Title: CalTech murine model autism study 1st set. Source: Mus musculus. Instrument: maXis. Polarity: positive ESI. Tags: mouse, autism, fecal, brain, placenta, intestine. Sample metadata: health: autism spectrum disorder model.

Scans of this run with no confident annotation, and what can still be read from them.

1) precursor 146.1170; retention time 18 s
84.043:5 84.080:2[C5H10N+] 85.028:2 85.088:1 86.029:1 86.058:1 86.097:1[C5H12N+] 87.044:2[C4H7O2+] 97.027:1 100.111:17[C6H14N+] 102.054:3[C4H8NO2+] 106.051:1 118.084:1 119.051:2 120.084:1 122.030:1 128.081:1 128.105:3 129.063:1 130.050:6 130.084:2 146.117:100[C7H16NO2+ precursor]
Result: The ion is C7H16NO2+. Class: Carboxylic acids and derivatives. A better scan would help confirm this. Estimated probability 0.97.

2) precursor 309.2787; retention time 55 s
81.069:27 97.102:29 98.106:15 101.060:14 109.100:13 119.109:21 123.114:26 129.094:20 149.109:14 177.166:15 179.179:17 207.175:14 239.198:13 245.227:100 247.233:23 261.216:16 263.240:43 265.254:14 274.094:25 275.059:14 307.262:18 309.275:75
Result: Fragments with one fitting formula: 109.100 C8H13+, 101.060 C5H9O2+.

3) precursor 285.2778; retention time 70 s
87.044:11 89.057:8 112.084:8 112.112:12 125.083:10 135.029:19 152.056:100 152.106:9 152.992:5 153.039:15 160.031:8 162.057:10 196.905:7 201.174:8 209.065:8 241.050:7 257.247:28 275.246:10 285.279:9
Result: Tentative composition C18H37O2+. Some main peaks are unassigned, so the spectrum may be mixed.

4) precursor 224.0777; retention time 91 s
84.079:6 85.027:6 94.064:6[C6H8N+] 95.049:7 97.969:6 136.053:7 141.071:8 141.979:10 159.963:17 160.972:7 161.971:7 177.057:7 178.071:100[C7H8N5O+] 178.957:7 179.072:12 180.107:10 189.069:7 193.020:8 195.020:8 202.031:9 206.045:6 224.074:41
Result: Tentative composition C8H10N5O3+. The call may need more than this one scan. Estimated probability 0.68.
Ranked candidates for C8H9N5O3 [M+H]+: 0.29 2-[(6-oxo-1,7-dihydropurin-2-yl)amino]propanoic acid, CC(Nc1nc2nc[nH]c2c(=O)[nH]1)C(=O)O; 0.71 none of these

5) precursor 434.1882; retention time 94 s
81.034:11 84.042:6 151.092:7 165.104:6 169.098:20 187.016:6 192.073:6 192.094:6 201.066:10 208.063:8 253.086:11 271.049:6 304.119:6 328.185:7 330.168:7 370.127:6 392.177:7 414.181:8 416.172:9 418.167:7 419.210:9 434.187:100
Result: Precursor loses HF to 414.181, C2H2O to 392.177.

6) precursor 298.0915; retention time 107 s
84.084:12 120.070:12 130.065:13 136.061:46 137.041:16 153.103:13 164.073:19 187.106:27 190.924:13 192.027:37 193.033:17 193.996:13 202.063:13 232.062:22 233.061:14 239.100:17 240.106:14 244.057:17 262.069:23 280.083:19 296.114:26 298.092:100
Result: Precursor loses 2 H2O to 262.069. Fragments with one fitting formula: 136.061 C5H6N5+, 130.065 C9H8N+.

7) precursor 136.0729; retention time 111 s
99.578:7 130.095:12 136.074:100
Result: The ion is C6H11NNaO+. Another ion of the same compound would help confirm this.

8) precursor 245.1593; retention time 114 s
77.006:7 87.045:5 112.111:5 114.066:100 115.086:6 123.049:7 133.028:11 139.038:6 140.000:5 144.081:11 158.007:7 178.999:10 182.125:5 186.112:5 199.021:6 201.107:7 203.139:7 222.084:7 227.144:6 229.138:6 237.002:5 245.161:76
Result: Fragments with one fitting formula: 115.086 C5H11N2O+, 114.066 C4H8N3O+.

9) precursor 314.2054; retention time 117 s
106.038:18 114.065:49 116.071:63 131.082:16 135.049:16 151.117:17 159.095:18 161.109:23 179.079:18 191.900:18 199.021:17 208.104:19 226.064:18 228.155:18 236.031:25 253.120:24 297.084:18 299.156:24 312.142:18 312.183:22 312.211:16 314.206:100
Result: Fragments with one fitting formula: 116.071 C5H10NO2+, 114.065 C4H8N3O+.

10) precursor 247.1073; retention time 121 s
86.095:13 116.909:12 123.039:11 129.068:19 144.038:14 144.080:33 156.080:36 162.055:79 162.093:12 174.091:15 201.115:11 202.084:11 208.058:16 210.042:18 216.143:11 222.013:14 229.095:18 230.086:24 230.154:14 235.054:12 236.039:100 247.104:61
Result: Fragments with one fitting formula: 156.080 C11H10N+, 144.080 C10H10N+.

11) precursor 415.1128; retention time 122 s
106.068:3 114.073:4 116.072:4 119.049:3 138.095:3 144.043:4 162.054:100[C9H8NO2+] 163.058:9 183.113:4 185.184:4 190.049:19[C10H8NO3+] 191.050:7 208.060:89[C10H10NO4+] 209.064:9 213.124:4 233.102:4 299.165:4 325.106:3 360.120:3 398.149:4 398.191:3 413.245:3
Result: Ion C20H19N2O8+, likely [2M+H]+ of C10H9NO4; structure open. Another ion of the same compound would help confirm this. Estimated probability 0.88.

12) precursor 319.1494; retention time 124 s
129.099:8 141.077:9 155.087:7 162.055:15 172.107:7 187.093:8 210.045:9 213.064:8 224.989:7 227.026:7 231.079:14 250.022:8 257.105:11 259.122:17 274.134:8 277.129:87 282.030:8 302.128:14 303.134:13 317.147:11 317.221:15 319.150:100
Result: Fragments with one fitting formula: 172.107 C7H14N3O2+.

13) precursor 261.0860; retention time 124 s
86.094:14 110.064:14 116.070:21 120.083:18 128.107:14 136.052:13[C8H8O2+•] 142.064:31[C10H8N+] 145.074:15 146.058:22[C9H8NO+] 147.030:12[C8H5NO2+•] 152.070:16[C8H10NO2+] 162.066:11[C10H10O2+•] 165.058:12 170.060:100[C11H8NO+] 188.069:69[C11H10NO2+] 189.075:13 196.021:13 201.071:13 228.128:11 237.050:12 242.104:23 244.114:23
Result: Tentative composition C13H13N2O4+. Estimated probability 0.50.
Ranked candidates for C13H12N2O4 [M+H]+: 0.43 O=C(O)C1Cc2c([nH]c3ccccc23)C(C(=O)O)N1; 0.57 none of these

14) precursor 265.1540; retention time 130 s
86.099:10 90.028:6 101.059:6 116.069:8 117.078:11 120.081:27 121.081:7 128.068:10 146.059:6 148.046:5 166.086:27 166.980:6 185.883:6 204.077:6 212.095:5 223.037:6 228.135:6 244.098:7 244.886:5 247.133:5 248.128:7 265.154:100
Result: Tentative composition C14H21N2O3+.

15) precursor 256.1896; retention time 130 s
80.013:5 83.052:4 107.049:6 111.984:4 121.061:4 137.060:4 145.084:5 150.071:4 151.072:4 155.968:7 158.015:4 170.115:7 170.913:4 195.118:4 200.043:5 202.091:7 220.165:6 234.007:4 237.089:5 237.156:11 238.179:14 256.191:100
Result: Tentative composition C14H26NO3+.

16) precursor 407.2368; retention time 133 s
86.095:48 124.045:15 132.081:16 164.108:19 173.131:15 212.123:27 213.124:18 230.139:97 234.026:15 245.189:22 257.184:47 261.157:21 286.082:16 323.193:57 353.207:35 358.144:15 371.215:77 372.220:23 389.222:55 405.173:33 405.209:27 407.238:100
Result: Tentative composition C18H35N2O8+. A better scan would help confirm this.

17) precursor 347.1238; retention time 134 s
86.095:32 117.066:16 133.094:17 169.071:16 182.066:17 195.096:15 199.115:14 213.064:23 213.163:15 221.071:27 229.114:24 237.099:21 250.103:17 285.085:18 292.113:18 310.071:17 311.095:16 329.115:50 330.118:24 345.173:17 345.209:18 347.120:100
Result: Tentative composition C17H19N2O6+. A better scan would help confirm this.

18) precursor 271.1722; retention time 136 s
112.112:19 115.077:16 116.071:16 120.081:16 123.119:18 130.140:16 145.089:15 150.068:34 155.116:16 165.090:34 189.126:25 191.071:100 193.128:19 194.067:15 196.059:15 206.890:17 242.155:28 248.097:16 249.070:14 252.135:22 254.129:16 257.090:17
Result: Fragments with one fitting formula: 112.112 C7H14N+.

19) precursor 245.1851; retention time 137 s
86.097:100[C5H12N+] 87.100:12 107.045:9[C2H7N2O3+] 109.100:11 121.100:9[C9H13+] 130.062:11 144.103:12 150.968:9 152.071:9 155.114:10 161.060:11 163.040:11 175.102:10 180.047:12 181.046:9 183.113:11[C9H15N2O2+] 184.054:11 198.085:9 198.134:10 221.098:11 225.087:17 245.185:55[C12H25N2O3+ precursor]
Result: Ion C12H25N2O3+, likely [M+H]+ of C12H24N2O3; structure open. A better scan would help confirm this. Estimated probability 0.79.
Ranked candidates for C12H24N2O3 [M+H]+: 0.12 Leucylleucine, CC(C)CC(N)C(=O)NC(CC(C)C)C(=O)O; 0.03 H-Leu-Ile-OH, CCC(C)C(NC(=O)C(N)CC(C)C)C(=O)O; 0.85 none of these

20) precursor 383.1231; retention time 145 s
77.089:7 106.071:6 111.041:7 117.058:6 136.075:6[C8H10NO+] 146.060:97[C9H8NO+] 147.064:9 147.112:8 169.066:6 174.054:46[C10H8NO2+] 192.064:100[C10H10NO3+] 193.066:8 194.115:8 228.165:6 241.128:7 248.117:6 253.164:9 335.126:6 337.246:7 343.182:6 365.181:8 381.189:11
Result: Tentative composition C20H19N2O6+. Estimated probability 0.83.

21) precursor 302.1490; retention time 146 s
102.090:15[C5H12NO+] 115.050:11[C4H7N2O2+] 123.113:13 131.063:11 132.081:32[C9H10N+] 140.053:13 142.083:11 142.122:18[C8H16NO+] 159.090:100[C10H11N2+] 184.132:18 193.143:10 198.050:15 211.089:10 218.029:12 279.142:12 283.107:15 285.123:52[C16H17N2O3+] 286.129:21 296.124:11 300.163:21 300.196:12 302.150:50[C16H20N3O3+ precursor]
Result: Ion C16H20N3O3+, likely [M+H]+ of C16H19N3O3; structure open. Estimated probability 0.81.
Ranked candidates for C16H19N3O3 [M+H]+: 0.42 trp-pro, NC(Cc1c[nH]c2ccccc12)C(=O)N1CCCC1C(=O)O; 0.06 NC(Cc1cc2ccccc2[nH]1)C(=O)N1CCCC1C(=O)O; 0.52 none of these

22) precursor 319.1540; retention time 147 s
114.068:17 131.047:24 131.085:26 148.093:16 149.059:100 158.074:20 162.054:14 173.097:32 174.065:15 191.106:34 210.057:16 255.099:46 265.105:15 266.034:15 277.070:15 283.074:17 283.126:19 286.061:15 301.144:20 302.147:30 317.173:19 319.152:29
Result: Precursor loses H2O to 301.144. Fragments with one fitting formula: 131.085 C10H11+.
